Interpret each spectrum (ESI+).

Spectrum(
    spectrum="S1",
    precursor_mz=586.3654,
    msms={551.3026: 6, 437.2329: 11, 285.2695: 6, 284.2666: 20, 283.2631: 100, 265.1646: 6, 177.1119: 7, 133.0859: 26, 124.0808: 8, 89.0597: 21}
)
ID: Fragments with one fitting formula: 89.0597 C4H9O2+. Possible markers: 89.0597 (polyethylene glycol unit). Eluted at 6.7 min.

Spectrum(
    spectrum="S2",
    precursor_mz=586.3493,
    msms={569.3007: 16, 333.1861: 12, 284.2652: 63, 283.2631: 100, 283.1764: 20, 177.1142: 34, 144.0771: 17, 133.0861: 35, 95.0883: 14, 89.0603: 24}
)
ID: Fragments with one fitting formula: 89.0603 C4H9O2+. Possible markers: 89.0603 (polyethylene glycol unit). Eluted at 6.7 min.

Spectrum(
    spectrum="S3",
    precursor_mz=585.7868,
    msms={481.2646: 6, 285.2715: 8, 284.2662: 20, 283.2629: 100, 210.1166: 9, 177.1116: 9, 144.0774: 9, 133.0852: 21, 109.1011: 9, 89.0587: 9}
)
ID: Fragments with one fitting formula: 109.1011 C8H13+, 89.0587 C4H9O2+. Eluted at 6.8 min.

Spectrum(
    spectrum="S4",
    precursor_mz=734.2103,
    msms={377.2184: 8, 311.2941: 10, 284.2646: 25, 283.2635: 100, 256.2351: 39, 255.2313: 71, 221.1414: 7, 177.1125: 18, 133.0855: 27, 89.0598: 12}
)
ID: Fragments with one fitting formula: 89.0598 C4H9O2+. Eluted at 6.8 min.

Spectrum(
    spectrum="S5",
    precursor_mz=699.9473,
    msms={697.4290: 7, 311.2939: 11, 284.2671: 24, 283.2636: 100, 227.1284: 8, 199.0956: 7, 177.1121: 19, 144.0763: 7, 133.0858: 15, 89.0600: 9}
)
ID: Fragments with one fitting formula: 144.0763 C5H10N3O2+, 89.0600 C4H9O2+. Eluted at 6.9 min.

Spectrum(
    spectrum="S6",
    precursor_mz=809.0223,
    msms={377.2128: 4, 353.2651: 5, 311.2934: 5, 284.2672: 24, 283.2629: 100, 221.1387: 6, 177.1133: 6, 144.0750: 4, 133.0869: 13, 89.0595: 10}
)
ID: Fragments with one fitting formula: 133.0869 C6H13O3+, 89.0595 C4H9O2+. Eluted at 7.1 min.

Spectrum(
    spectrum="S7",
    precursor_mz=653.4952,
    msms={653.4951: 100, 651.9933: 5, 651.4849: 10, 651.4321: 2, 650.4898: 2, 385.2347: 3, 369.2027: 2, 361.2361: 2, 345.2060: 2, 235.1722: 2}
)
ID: No confident match or formula. Eluted at 9.4 min.

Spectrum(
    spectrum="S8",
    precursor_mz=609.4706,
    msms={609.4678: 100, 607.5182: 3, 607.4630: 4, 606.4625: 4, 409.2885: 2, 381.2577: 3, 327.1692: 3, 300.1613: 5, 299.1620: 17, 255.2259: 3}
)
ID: Unknown. Eluted at 9.4 min.

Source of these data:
Sample origin: Homo sapiens
Mass spectrometer: maXis
Time: lab visit
Material: hand skin swab
Method: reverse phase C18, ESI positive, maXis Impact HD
Side: Left
Treatment: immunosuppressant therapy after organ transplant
Clinical group: transplant recipients, chronic illness
Extract: methanol 100%
Project: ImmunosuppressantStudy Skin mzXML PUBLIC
